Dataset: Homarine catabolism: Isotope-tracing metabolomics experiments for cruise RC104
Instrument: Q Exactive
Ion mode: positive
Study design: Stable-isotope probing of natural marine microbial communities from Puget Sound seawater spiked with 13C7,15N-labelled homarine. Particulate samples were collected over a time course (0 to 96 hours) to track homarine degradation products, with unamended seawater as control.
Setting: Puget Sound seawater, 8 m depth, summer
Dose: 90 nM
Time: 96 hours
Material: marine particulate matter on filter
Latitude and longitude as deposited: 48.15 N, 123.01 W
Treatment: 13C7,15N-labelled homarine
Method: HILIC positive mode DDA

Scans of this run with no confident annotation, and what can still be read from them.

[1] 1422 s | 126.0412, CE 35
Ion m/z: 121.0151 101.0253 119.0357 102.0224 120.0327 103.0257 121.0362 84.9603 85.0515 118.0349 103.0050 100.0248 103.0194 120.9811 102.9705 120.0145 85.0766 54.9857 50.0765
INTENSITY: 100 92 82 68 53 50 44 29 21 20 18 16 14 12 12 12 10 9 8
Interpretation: No confident formula. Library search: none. The spectrum may be mixed.

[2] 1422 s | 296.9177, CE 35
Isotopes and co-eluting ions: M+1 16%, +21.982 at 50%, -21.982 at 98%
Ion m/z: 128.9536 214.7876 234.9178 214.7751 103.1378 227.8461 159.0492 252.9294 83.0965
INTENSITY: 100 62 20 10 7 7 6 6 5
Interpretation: Reads as inorganic or metal-containing ion. A better scan would help confirm this.

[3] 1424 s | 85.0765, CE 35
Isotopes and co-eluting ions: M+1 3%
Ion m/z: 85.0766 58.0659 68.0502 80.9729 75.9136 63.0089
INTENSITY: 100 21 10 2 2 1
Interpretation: Precursor loses NH3 to 68.0502, HCN to 58.0659. No confident formula. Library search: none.
